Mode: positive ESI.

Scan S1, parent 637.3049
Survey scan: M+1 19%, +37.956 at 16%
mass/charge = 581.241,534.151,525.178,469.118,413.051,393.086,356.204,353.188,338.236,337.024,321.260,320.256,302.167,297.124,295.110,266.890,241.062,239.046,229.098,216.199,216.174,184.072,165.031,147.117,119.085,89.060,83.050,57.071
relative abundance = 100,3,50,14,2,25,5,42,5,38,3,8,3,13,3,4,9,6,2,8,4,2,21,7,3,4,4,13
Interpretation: Best ion formula, uncertain: C33H51O8P2+. A better scan would help confirm this. Eluted at 4.6 min.

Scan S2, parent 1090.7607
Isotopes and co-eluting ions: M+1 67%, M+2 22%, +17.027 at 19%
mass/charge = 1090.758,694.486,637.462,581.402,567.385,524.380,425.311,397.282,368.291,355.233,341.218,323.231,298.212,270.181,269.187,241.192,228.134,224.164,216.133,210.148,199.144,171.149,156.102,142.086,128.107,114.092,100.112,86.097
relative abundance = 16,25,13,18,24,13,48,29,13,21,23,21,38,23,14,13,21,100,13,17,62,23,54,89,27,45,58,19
ann = precursor,-,-,-,-,-,-,-,-,-,-,-,C13H26N6O2+•,C11H22N6O2+•,C14H25N2O3+,C13H25N2O2+,C10H18N3O3+,-,-,C10H18N4O+•,C10H19N2O2+,C9H19N2O+,C8H14NO2+,C7H12NO2+,C7H14NO+,C6H12NO+,C6H14N+,C5H12N+
Interpretation: C55H100N11O11+; most likely C55H99N11O11 as [M+H]+. No structure assigned. Eluted at 4.4 min.
Ranked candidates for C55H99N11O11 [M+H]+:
- 17% CCC1NC(=O)CN(C)C(=O)C(C(C)C)N(C)C(=O)C(CC(C)C)N(C)C(=O)C(CC(C)C)N(C)C(=O)C(C)NC(=O)C(C)NC(=O)C(CC(C)C)N(C)C(=O)C(C(C)C)NC(=O)C(CC(C)C)N(C)C(=O)CN(C)C1=O
- 83% other

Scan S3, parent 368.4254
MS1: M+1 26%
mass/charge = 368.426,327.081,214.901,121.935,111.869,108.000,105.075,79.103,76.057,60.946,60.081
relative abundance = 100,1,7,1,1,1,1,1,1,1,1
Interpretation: Best ion formula, uncertain: C25H54N+. A better scan would help confirm this. Eluted at 4.3 min.

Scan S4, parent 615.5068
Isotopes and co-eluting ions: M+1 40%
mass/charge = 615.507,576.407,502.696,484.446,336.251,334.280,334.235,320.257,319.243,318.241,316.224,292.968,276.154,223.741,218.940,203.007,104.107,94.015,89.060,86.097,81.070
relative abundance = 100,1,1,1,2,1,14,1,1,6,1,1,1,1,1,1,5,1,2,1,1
ann = precursor,-,-,-,C18H35NNaO3+,-,-,C18H35NNaO2+,-,C18H33NNaO2+,-,-,-,-,-,-,C5H14NO+,-,-,C5H12N+,C6H9+
Interpretation: Best ion formula, uncertain: C36H68N2NaO4+. Eluted at 4.7 min.
Ranked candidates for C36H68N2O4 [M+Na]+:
- 16% CCCCCCCCC=CCCCCCCCC(=O)NOONC(=O)CCCCCCCC=CCCCCCCCC (in silico)
- 84% other

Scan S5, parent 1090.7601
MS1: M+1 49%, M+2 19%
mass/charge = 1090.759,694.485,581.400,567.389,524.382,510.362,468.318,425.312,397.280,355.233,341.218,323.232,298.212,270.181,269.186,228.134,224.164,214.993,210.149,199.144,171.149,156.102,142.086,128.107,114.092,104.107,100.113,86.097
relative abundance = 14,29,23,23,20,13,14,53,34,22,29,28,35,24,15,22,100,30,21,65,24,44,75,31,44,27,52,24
ann = precursor,-,-,-,-,-,-,-,-,-,-,C14H27N8O+,-,C13H24N3O3+,C12H23N5O2+•,C10H18N3O3+,C11H20N4O+•,-,C12H20NO2+,C10H19N2O2+,C9H19N2O+,C8H14NO2+,C7H12NO2+,C7H14NO+,C6H12NO+,C5H14NO+,C6H14N+,C5H12N+
Interpretation: C55H100N11O11+; most likely C55H99N11O11 as [M+H]+. No structure assigned. Eluted at 4.8 min.
Ranked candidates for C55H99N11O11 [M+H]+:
- 17% CCC1NC(=O)CN(C)C(=O)C(C(C)C)N(C)C(=O)C(CC(C)C)N(C)C(=O)C(CC(C)C)N(C)C(=O)C(C)NC(=O)C(C)NC(=O)C(CC(C)C)N(C)C(=O)C(C(C)C)NC(=O)C(CC(C)C)N(C)C(=O)CN(C)C1=O
- 83% other

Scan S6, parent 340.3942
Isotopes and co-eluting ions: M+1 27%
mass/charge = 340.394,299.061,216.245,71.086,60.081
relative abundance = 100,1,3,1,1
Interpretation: Best ion formula, uncertain: C23H50N+. A better scan would help confirm this. Eluted at 4.3 min.

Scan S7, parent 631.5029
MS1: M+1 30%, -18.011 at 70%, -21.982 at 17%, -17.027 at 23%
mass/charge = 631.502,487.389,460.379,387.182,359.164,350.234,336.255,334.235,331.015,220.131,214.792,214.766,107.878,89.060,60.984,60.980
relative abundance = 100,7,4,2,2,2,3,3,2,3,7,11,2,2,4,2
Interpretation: Best ion formula, uncertain: C36H68N2NaO5+. A better scan would help confirm this. Eluted at 4.5 min.

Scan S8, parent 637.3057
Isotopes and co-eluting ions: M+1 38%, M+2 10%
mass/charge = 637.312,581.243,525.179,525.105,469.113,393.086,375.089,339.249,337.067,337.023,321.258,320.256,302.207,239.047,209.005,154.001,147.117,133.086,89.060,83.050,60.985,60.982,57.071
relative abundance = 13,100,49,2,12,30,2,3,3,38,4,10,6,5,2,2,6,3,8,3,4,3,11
ann = precursor,C29H43O8P2+ loss of C4H8,-,-,-,C15H23O8P2+,-,-,-,-,-,-,-,C11H12O4P+,-,-,C11H15+,-,-,-,-,-,C4H9+
Interpretation: [M+H]+ of C33H50O8P2; best candidate, uncertain: CC(C)(C)c1ccc(OP2(=O)OCC3(CO2)COP(=O)(Oc2ccc(C(C)(C)C)cc2C(C)(C)C)OC3)c(C(C)(C)C)c1. Eluted at 4.4 min.
Ranked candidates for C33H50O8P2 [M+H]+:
- 64% CC(C)(C)c1ccc(OP2(=O)OCC3(CO2)COP(=O)(Oc2ccc(C(C)(C)C)cc2C(C)(C)C)OC3)c(C(C)(C)C)c1
- 36% other

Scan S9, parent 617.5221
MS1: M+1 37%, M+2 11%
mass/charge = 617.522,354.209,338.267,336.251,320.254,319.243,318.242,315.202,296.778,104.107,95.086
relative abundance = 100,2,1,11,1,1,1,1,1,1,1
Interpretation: Small ions: 104.107 C5H14NO+, 95.086 C7H11+. Eluted at 4.7 min.

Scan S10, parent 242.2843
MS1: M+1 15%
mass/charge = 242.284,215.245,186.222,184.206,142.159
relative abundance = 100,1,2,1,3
ann = precursor,-,C12H28N+ loss of C4H8,C12H26N+ loss of C4H10,C9H20N+
Interpretation: [M]+ of C16H36N, probably Tetrabutylammonium, CCCC[N+](CCCC)(CCCC)CCCC. Eluted at 4.7 min.
Ranked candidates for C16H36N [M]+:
- 81% Tetrabutylammonium, CCCC[N+](CCCC)(CCCC)CCCC
- 19% other

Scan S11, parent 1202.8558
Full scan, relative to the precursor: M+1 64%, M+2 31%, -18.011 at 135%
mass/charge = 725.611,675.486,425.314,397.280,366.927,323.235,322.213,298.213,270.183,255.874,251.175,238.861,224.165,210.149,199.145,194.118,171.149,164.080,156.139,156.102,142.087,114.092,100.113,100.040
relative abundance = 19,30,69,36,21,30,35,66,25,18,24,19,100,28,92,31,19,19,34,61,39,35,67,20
ann = -,-,-,-,-,C18H31N2O3+,C17H28N3O3+,C15H28N3O3+,C13H24N3O3+,-,C12H21N5O+•,-,C13H22NO2+,C12H20NO2+,C10H19N2O2+,C11H16NO2+,C9H19N2O+,-,C9H18NO+,C8H14NO2+,C7H12NO2+,C6H12NO+,C6H14N+,C4H6NO2+
Interpretation: C62H112N11O12+; most likely C62H111N11O12 as [M+H]+. No structure assigned. Class: Peptidomimetics. A better scan would help confirm this. Eluted at 4.5 min.

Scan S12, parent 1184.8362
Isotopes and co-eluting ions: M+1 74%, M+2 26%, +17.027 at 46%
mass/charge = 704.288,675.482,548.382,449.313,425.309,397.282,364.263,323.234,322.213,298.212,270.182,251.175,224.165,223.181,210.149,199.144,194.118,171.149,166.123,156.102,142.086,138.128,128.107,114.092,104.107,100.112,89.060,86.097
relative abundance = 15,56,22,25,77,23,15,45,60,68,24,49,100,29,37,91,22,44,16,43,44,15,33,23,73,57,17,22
ann = C29H40N10O11+•,-,-,-,C17H41N6O6+,-,-,C18H31N2O3+,C17H28N3O3+,C11H24N9O+,C13H24N3O3+,C12H21N5O+•,C13H22NO2+,C13H23N2O+,C12H20NO2+,C10H19N2O2+,C11H16NO2+,C9H19N2O+,C10H16NO+,C8H14NO2+,C7H12NO2+,C9H16N+,C7H14NO+,C6H12NO+,C5H14NO+,C6H14N+,-,C5H12N+
Interpretation: [M+H]+ of C62H109N11O11; a weak lead is CC=CCC(C)C=C1C(=O)NC(CC)C(=O)N(C)CC(=O)N(C)C(CC(C)C)C(=O)NC(C(C)C)C(=O)N(C)C(CC(C)C)C(=O)NC(C)C(=O)NC(C)C(=O)N(C)C(CC(C)C)C(=O)N(C)C(CC(C)C)C(=O)N(C)C(C(C)C)C(=O)N1C or something close to it. Eluted at 4.7 min.
Ranked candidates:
- 21% CC=CCC(C)C=C1C(=O)NC(CC)C(=O)N(C)CC(=O)N(C)C(CC(C)C)C(=O)NC(C(C)C)C(=O)N(C)C(CC(C)C)C(=O)NC(C)C(=O)NC(C)C(=O)N(C)C(CC(C)C)C(=O)N(C)C(CC(C)C)C(=O)N(C)C(C(C)C)C(=O)N1C as [M+H]+
- 5% CC=CCC(C)C1CC(C)C2C(=O)N(C)C1C(=O)NC(CC)C(=O)N(C)CC(=O)N(C)C(CC(C)C)C(=O)NC(C(C)C)C(=O)N(C)C(CC(C)C)C(=O)NC(C)C(=O)NC(C)C(=O)N(C)C(CC(C)C)C(=O)N(C)C(CC(C)C)C(=O)N2C as [M+H]+
- 3% Isocyclosporin A, CC=CCC(C)C1OC(=O)C(C(C)C)N(C)C(=O)C(CC(C)C)N(C)C(=O)C(CC(C)C)N(C)C(=O)C(C)NC(=O)C(C)NC(=O)C(CC(C)C)N(C)C(=O)C(C(C)C)NC(=O)C(CC(C)C)N(C)C(=O)CN(C)C(=O)C(CC)NC(=O)C1NC as [M+H-H2O]+
- 71% other

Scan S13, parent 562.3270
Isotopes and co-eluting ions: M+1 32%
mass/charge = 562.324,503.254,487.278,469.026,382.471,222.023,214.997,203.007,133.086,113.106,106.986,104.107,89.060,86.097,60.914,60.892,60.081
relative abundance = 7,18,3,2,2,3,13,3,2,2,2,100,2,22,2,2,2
ann = precursor,C23H45KO7P+ loss of C3H9N,-,-,-,-,-,-,-,-,-,C5H14NO+,-,C5H12N+,-,-,-
Interpretation: A weak lead: LPC 18:0, C26H54NO7P, [M+K]+. Eluted at 4.6 min.

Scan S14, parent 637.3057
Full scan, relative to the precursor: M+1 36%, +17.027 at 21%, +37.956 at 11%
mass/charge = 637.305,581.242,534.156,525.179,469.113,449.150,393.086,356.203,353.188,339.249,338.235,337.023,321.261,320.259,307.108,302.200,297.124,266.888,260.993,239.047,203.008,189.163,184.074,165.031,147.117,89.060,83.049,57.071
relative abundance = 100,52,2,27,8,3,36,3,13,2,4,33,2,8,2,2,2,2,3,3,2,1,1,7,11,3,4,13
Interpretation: Best ion formula, uncertain: C33H51O8P2+. Eluted at 4.8 min.

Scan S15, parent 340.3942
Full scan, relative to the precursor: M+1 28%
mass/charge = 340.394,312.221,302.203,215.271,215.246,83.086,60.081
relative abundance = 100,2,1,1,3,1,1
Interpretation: Small ions: 83.086 C6H11+, 60.081 C3H10N+. Eluted at 4.5 min.

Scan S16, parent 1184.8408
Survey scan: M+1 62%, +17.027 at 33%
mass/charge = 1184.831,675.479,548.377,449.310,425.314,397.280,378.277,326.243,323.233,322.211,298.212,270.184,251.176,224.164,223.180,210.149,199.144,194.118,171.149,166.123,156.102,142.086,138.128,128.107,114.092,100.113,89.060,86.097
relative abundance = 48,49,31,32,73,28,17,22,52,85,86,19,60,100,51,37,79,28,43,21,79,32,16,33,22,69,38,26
ann = precursor,-,-,-,-,-,C21H36N3O3+,C13H28N9O+,-,-,-,-,C14H23N2O2+,C13H22NO2+,C11H21N5+•,C12H20NO2+,-,C11H16NO2+,C9H19N2O+,C10H16NO+,C8H14NO2+,C7H12NO2+,C9H16N+,C7H14NO+,C6H12NO+,C6H14N+,-,C5H12N+
Interpretation: [M+H]+ of C62H109N11O11; a weak lead is CC=CCC(C)C=C1C(=O)NC(CC)C(=O)N(C)CC(=O)N(C)C(CC(C)C)C(=O)NC(C(C)C)C(=O)N(C)C(CC(C)C)C(=O)NC(C)C(=O)NC(C)C(=O)N(C)C(CC(C)C)C(=O)N(C)C(CC(C)C)C(=O)N(C)C(C(C)C)C(=O)N1C or something close to it. Eluted at 4.4 min.
Ranked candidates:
- 21% CC=CCC(C)C=C1C(=O)NC(CC)C(=O)N(C)CC(=O)N(C)C(CC(C)C)C(=O)NC(C(C)C)C(=O)N(C)C(CC(C)C)C(=O)NC(C)C(=O)NC(C)C(=O)N(C)C(CC(C)C)C(=O)N(C)C(CC(C)C)C(=O)N(C)C(C(C)C)C(=O)N1C as [M+H]+
- 5% CC=CCC(C)C1CC(C)C2C(=O)N(C)C1C(=O)NC(CC)C(=O)N(C)CC(=O)N(C)C(CC(C)C)C(=O)NC(C(C)C)C(=O)N(C)C(CC(C)C)C(=O)NC(C)C(=O)NC(C)C(=O)N(C)C(CC(C)C)C(=O)N(C)C(CC(C)C)C(=O)N2C as [M+H]+
- 3% Isocyclosporin A, CC=CCC(C)C1OC(=O)C(C(C)C)N(C)C(=O)C(CC(C)C)N(C)C(=O)C(CC(C)C)N(C)C(=O)C(C)NC(=O)C(C)NC(=O)C(CC(C)C)N(C)C(=O)C(C(C)C)NC(=O)C(CC(C)C)N(C)C(=O)CN(C)C(=O)C(CC)NC(=O)C1NC as [M+H-H2O]+
- 71% other

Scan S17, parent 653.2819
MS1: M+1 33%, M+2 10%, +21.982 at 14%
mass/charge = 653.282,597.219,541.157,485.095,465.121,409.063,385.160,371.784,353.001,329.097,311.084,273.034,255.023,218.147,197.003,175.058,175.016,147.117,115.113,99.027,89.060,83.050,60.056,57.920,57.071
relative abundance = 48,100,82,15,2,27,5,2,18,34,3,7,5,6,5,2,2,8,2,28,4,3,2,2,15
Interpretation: Neutral losses: C4H8 to 597.219. Small ions: 57.071 C4H9+. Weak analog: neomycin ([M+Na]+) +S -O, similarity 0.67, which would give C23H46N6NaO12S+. Eluted at 4.6 min.

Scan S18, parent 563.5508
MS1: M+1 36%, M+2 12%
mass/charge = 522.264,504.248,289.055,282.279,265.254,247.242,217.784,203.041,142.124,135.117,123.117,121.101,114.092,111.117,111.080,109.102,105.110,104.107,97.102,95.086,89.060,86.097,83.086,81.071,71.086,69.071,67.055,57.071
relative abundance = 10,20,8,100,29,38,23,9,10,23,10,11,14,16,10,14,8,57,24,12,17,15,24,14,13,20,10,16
ann = -,-,-,-,C18H33O+,-,-,-,C8H16NO+,C10H15+,C9H15+,C9H13+,C6H12NO+,C8H15+,C7H11O+,C8H13+,-,C5H14NO+,C7H13+,C7H11+,-,C5H12N+,C6H11+,C6H9+,C5H11+,C5H9+,C5H7+,C4H9+
Interpretation: Best ion formula, uncertain: C36H71N2O2+. Eluted at 4.5 min.

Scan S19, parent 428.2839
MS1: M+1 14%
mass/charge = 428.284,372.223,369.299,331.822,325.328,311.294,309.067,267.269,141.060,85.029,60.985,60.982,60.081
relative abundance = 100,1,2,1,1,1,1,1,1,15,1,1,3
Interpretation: Small ions: 85.029 C4H5O2+, 60.081 C3H10N+. Often a marker: 85.029 (the acylcarnitine marker); isomers are possible. Formula candidates: C19H42NO9+ (score 0.14, explains 50%); C23H42NO4S+ (score 0.13, explains 50%). Eluted at 4.7 min.

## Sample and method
Species: Mus musculus
Instrument: Thermo Q Exactive HF-X Orbitrap
Strain: C57BL/6J
Genotype: p53 K316P mutant
Method: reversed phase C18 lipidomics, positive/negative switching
Material: liver
Extract: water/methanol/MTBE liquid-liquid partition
Sample: chromatography: Reversed phase; Acquity BEH C18 (100 x 2.1mm, 1.7um)
Title: p53 K316P mutation results in increased liver triglyceride levels and increased rates of de novo lipogenesis.
